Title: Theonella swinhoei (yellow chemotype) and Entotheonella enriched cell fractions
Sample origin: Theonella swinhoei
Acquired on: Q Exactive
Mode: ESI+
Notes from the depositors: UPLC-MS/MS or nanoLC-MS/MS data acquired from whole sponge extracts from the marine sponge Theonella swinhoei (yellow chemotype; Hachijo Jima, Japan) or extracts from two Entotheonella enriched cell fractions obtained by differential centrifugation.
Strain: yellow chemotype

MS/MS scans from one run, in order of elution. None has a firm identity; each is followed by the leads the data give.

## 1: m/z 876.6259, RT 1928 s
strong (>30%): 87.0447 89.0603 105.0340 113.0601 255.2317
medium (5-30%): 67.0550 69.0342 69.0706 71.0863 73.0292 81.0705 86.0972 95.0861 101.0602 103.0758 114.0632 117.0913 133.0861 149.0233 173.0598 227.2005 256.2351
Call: Low-mass fragments fit 89.0603 C4H9O2+, 87.0447 C4H7O2+, 86.0972 C5H12N+, 81.0705 C6H9+, 73.0292 C3H5O2+, 71.0863 C5H11+, 69.0706 C5H9+, 67.0550 C5H7+. Often a marker: 89.0603 (polyethylene glycol unit); isomers are possible.

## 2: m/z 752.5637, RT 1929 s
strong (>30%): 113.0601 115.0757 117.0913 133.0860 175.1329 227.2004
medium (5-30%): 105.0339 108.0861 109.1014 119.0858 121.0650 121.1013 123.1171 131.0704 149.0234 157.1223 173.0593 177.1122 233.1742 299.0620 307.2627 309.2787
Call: Tentative formulas, best first: C43H78NO9+ (96% of fragment height).

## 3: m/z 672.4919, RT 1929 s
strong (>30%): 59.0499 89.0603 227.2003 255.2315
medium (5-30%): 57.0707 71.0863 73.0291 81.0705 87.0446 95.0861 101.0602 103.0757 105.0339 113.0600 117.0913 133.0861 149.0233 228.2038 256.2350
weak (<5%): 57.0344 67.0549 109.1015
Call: [M+NH4]+ of C33H66O12; a weak lead is CCCCCCCCCCCC(=O)OCCOCCOCCOCCOCCOCCOCCOCCOCCOCCOC or something close to it. Confidence 0.52.
Fragment ions: 255.2315 C16H31O2+; 227.2003 C14H27O2+; 117.0913 C6H13O2+; 113.0600 C6H9O2+; 109.1015 C8H13+; 105.0339 C7H5O+; 103.0757 C5H11O2+; 101.0602 C5H9O2+; 95.0861 C7H11+; 89.0603 C4H9O2+; 87.0446 C4H7O2+; 81.0705 C6H9+; 73.0291 C3H5O2+; 71.0863 C5H11+; 67.0549 C5H7+; 59.0499 C3H7O+; 57.0707 C4H9+; 57.0344 C3H5O+
Ranked candidates for C33H66O12 [M+NH4]+: CCCCCCCCCCCC(=O)OCCOCCOCCOCCOCCOCCOCCOCCOCCOCCOC (0.41); not listed (0.59)

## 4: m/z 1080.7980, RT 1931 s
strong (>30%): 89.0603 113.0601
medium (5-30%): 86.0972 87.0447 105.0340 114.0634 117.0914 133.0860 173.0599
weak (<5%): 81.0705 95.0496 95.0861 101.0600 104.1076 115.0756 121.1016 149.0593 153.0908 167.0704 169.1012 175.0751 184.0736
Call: Ion formula probably C54H114NO19+. The call may need more than this one scan. Confidence 0.52.
Fragment ions: 167.0704 C9H11O3+; 117.0914 C6H13O2+; 115.0756 C6H11O2+; 113.0601 C6H9O2+; 105.0340 C7H5O+; 95.0496 C6H7O+; 89.0603 C4H9O2+; 87.0447 C4H7O2+; 81.0705 C6H9+
Ranked candidates for C54H110O19 [M+NH4]+: CCCCCCCCCCCCCCCCCCOCCOCCOCCOCCOCCOCCOCCOCCOCCOCCOCCOCCOCCOCCOCCOCCOCCOCCO (0.20); not listed (0.80)

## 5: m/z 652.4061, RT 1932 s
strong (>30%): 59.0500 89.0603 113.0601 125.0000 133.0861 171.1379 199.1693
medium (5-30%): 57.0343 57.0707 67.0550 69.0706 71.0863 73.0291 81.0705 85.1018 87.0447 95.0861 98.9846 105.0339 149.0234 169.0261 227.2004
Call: Ion formula probably C35H58NO10+. The call may need more than this one scan. Confidence 0.69.
Fragment ions: 227.2004 C14H27O2+; 199.1693 C12H23O2+; 171.1379 C10H19O2+; 113.0601 C6H9O2+; 105.0339 C7H5O+; 95.0861 C7H11+; 87.0447 C4H7O2+; 85.1018 C6H13+; 81.0705 C6H9+; 73.0291 C3H5O2+; 71.0863 C5H11+; 69.0706 C5H9+; 67.0550 C5H7+; 59.0500 C3H7O+; 57.0707 C4H9+; 57.0343 C3H5O+

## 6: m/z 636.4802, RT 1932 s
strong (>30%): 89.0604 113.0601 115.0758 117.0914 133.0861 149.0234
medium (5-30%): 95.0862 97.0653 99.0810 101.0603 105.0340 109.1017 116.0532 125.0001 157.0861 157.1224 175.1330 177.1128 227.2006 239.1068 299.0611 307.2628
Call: Low-mass fragments fit 89.0604 C4H9O2+. Often a marker: 89.0604 (polyethylene glycol unit); isomers are possible.

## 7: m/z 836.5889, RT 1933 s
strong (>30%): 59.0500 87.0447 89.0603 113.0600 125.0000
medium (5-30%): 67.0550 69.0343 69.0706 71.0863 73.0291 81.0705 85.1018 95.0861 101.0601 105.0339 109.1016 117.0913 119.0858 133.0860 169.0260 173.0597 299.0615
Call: Low-mass fragments fit 89.0603 C4H9O2+, 87.0447 C4H7O2+, 85.1018 C6H13+, 81.0705 C6H9+, 73.0291 C3H5O2+, 71.0863 C5H11+, 69.0706 C5H9+, 67.0550 C5H7+, 59.0500 C3H7O+. Often a marker: 89.0603 (polyethylene glycol unit); isomers are possible.

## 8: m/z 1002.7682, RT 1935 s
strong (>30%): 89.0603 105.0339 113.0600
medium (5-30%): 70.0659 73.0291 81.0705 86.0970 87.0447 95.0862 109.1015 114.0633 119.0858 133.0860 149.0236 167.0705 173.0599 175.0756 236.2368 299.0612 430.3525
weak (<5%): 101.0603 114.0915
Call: Low-mass fragments fit 95.0862 C7H11+, 89.0603 C4H9O2+, 87.0447 C4H7O2+, 86.0970 C5H12N+, 81.0705 C6H9+, 73.0291 C3H5O2+, 70.0659 C4H8N+. Often a marker: 89.0603 (polyethylene glycol unit); isomers are possible.

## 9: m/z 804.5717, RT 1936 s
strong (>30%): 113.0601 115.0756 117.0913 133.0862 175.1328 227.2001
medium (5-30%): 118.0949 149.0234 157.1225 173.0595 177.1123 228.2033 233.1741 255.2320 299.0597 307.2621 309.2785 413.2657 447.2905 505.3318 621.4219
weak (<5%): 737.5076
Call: Ion formula probably C43H83NO10P+. The call may need more than this one scan. Confidence 0.51.
Fragment ions: 737.5076 C42H74O8P+ (loss of CH9NO2); 621.4219 C32H62O9P+; 505.3318 C26H50O7P+; 447.2905 C23H44O6P+; 309.2785 C20H37O2+; 307.2621 C20H35O2+; 255.2320 C16H31O2+; 233.1741 C12H25O4+; 227.2001 C14H27O2+; 175.1328 C9H19O3+; 157.1225 C9H17O2+; 117.0913 C6H13O2+; 115.0756 C6H11O2+; 113.0601 C6H9O2+

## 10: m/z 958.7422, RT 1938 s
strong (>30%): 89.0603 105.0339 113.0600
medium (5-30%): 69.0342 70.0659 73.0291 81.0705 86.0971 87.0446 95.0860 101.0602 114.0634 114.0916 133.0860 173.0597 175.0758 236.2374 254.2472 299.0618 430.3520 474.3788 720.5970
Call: Low-mass fragments fit 89.0603 C4H9O2+, 87.0446 C4H7O2+, 86.0971 C5H12N+, 73.0291 C3H5O2+, 70.0659 C4H8N+. Often a marker: 89.0603 (polyethylene glycol unit); isomers are possible.

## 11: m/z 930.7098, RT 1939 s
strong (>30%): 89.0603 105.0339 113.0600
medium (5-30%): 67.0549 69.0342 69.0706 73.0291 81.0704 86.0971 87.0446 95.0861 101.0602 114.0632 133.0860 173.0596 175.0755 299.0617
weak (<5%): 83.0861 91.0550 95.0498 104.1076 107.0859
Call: Low-mass fragments fit 89.0603 C4H9O2+, 87.0446 C4H7O2+, 86.0971 C5H12N+, 73.0291 C3H5O2+, 69.0706 C5H9+, 67.0549 C5H7+. Often a marker: 89.0603 (polyethylene glycol unit); isomers are possible.

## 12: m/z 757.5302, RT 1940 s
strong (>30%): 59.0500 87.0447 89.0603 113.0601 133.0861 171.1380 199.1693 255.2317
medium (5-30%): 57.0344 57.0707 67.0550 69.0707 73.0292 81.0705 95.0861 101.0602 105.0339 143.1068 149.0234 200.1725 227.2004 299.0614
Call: Low-mass fragments fit 89.0603 C4H9O2+, 87.0447 C4H7O2+, 81.0705 C6H9+, 73.0292 C3H5O2+, 69.0707 C5H9+, 67.0550 C5H7+, 59.0500 C3H7O+, 57.0707 C4H9+, 57.0344 C3H5O+. Often a marker: 89.0603 (polyethylene glycol unit); isomers are possible. Tentative formulas, best first: C38H77O14+ (100% of fragment height).

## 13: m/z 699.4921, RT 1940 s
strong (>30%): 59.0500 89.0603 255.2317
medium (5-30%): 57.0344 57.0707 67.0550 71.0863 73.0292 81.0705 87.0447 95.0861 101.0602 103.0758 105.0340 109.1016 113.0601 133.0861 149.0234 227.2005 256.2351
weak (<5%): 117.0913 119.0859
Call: Low-mass fragments fit 89.0603 C4H9O2+, 87.0447 C4H7O2+, 81.0705 C6H9+, 73.0292 C3H5O2+, 71.0863 C5H11+, 67.0550 C5H7+, 59.0500 C3H7O+, 57.0707 C4H9+, 57.0344 C3H5O+. Often a marker: 89.0603 (polyethylene glycol unit); isomers are possible. Tentative formulas, best first: C35H71O13+ (95% of fragment height); C39H72O8P+ (100% of fragment height).

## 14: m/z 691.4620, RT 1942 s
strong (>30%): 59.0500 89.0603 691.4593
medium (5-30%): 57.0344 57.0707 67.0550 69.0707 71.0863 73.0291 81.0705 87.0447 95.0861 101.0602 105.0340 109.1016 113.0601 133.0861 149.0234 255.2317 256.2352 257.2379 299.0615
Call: [M+Na]+ of C34H68O12; a weak lead is CCCCCCCCCCCCCC(=O)OCCOCCOCCOCCOCCOCCOCCOCCOCCOCCO or something close to it. Class: Fatty Acyls. This ion alone may not settle the call. Confidence 0.56.
Fragment ions: 691.4593 C34H68NaO12+ (precursor); 255.2317 C16H31O2+; 113.0601 C6H9O2+; 109.1016 C8H13+; 105.0340 C7H5O+; 101.0602 C5H9O2+; 95.0861 C7H11+; 89.0603 C4H9O2+; 87.0447 C4H7O2+; 81.0705 C6H9+; 73.0291 C3H5O2+; 71.0863 C5H11+; 69.0707 C5H9+; 67.0550 C5H7+; 59.0500 C3H7O+; 57.0707 C4H9+; 57.0344 C3H5O+

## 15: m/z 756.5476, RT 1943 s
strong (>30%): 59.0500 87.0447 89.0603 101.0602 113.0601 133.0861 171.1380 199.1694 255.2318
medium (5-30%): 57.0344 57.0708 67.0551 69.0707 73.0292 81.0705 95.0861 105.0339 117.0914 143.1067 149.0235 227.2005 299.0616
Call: Low-mass fragments fit 89.0603 C4H9O2+, 87.0447 C4H7O2+, 81.0705 C6H9+, 73.0292 C3H5O2+, 69.0707 C5H9+, 67.0551 C5H7+, 59.0500 C3H7O+, 57.0708 C4H9+, 57.0344 C3H5O+. Often a marker: 89.0603 (polyethylene glycol unit); isomers are possible.

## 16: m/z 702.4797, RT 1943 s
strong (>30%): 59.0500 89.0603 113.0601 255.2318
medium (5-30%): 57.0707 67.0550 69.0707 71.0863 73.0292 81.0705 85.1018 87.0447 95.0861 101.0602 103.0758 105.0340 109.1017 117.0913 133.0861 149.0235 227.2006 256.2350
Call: Low-mass fragments fit 89.0603 C4H9O2+, 87.0447 C4H7O2+, 85.1018 C6H13+, 81.0705 C6H9+, 73.0292 C3H5O2+, 71.0863 C5H11+, 69.0707 C5H9+, 67.0550 C5H7+, 59.0500 C3H7O+, 57.0707 C4H9+. Often a marker: 89.0603 (polyethylene glycol unit); isomers are possible. Tentative formulas, best first: C37H68NO11+ (95% of fragment height).

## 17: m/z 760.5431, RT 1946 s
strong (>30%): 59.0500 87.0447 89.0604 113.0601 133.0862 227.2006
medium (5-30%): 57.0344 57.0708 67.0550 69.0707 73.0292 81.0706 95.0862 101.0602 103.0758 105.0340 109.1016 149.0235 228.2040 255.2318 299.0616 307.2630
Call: [M+NH4]+ of C37H74O14; a weak lead is CCCCCCCCCCCC(=O)OCCOCCOCCOCCOCCOCCOCCOCCOCCOCCOCCOCCOC or something close to it. Confidence 0.51.
Fragment ions: 307.2630 C20H35O2+; 255.2318 C16H31O2+; 227.2006 C14H27O2+; 113.0601 C6H9O2+; 109.1016 C8H13+; 105.0340 C7H5O+; 103.0758 C5H11O2+; 101.0602 C5H9O2+; 95.0862 C7H11+; 89.0604 C4H9O2+; 87.0447 C4H7O2+; 81.0706 C6H9+; 73.0292 C3H5O2+; 69.0707 C5H9+; 67.0550 C5H7+; 59.0500 C3H7O+; 57.0708 C4H9+; 57.0344 C3H5O+
Ranked candidates for C37H74O14 [M+NH4]+: CCCCCCCCCCCC(=O)OCCOCCOCCOCCOCCOCCOCCOCCOCCOCCOCCOCCOC (0.33); not listed (0.67)

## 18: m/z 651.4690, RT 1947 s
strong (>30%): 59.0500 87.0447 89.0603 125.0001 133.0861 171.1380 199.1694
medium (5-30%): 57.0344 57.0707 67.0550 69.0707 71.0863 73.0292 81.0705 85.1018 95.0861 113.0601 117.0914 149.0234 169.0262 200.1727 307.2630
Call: Low-mass fragments fit 89.0603 C4H9O2+, 87.0447 C4H7O2+, 85.1018 C6H13+, 81.0705 C6H9+, 73.0292 C3H5O2+, 71.0863 C5H11+, 69.0707 C5H9+, 67.0550 C5H7+, 59.0500 C3H7O+, 57.0707 C4H9+, 57.0344 C3H5O+. Often a marker: 89.0603 (polyethylene glycol unit); isomers are possible.

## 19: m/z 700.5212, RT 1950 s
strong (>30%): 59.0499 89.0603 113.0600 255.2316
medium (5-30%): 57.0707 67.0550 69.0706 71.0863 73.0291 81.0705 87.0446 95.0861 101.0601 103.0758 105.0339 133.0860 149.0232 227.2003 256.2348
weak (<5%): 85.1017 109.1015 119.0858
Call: Ion formula probably C35H74NO12+. Confidence 0.68.
Fragment ions: 255.2316 C16H31O2+; 227.2003 C14H27O2+; 119.0858 C9H11+; 113.0600 C6H9O2+; 109.1015 C8H13+; 105.0339 C7H5O+; 103.0758 C5H11O2+; 101.0601 C5H9O2+; 95.0861 C7H11+; 89.0603 C4H9O2+; 87.0446 C4H7O2+; 85.1017 C6H13+; 81.0705 C6H9+; 73.0291 C3H5O2+; 71.0863 C5H11+; 69.0706 C5H9+; 67.0550 C5H7+; 59.0499 C3H7O+; 57.0707 C4H9+
Ranked candidates for C35H70O12 [M+NH4]+: CCCCCCCCCCCCCC(=O)OCCOCCOCCOCCOCCOCCOCCOCCOCCOCCOC (0.33); not listed (0.67)

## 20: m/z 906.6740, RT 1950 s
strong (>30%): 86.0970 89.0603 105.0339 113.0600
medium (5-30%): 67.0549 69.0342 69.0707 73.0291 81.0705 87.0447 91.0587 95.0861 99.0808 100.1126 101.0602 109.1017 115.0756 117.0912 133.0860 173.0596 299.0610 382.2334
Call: Low-mass fragments fit 100.1126 C6H14N+, 89.0603 C4H9O2+, 87.0447 C4H7O2+, 86.0970 C5H12N+, 81.0705 C6H9+, 73.0291 C3H5O2+, 69.0707 C5H9+, 67.0549 C5H7+. Often a marker: 89.0603 (polyethylene glycol unit), 86.0970 (leucine or isoleucine immonium); isomers are possible.

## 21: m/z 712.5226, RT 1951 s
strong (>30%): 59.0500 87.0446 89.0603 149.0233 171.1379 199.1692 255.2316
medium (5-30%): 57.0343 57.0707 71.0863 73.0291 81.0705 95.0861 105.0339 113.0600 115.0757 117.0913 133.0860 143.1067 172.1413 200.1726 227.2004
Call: Low-mass fragments fit 89.0603 C4H9O2+, 87.0446 C4H7O2+, 81.0705 C6H9+, 73.0291 C3H5O2+, 71.0863 C5H11+, 59.0500 C3H7O+, 57.0707 C4H9+, 57.0343 C3H5O+. Often a marker: 89.0603 (polyethylene glycol unit); isomers are possible.

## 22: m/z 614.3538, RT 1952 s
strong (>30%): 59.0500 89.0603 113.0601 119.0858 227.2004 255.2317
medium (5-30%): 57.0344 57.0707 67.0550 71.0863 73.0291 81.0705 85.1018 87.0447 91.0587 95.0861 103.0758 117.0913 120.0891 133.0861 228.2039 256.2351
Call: Low-mass fragments fit 89.0603 C4H9O2+, 87.0447 C4H7O2+, 85.1018 C6H13+, 81.0705 C6H9+, 73.0291 C3H5O2+, 71.0863 C5H11+, 67.0550 C5H7+, 59.0500 C3H7O+, 57.0707 C4H9+, 57.0344 C3H5O+. Often a marker: 89.0603 (polyethylene glycol unit); isomers are possible. Tentative formulas, best first: C31H52NO11+ (89% of fragment height).
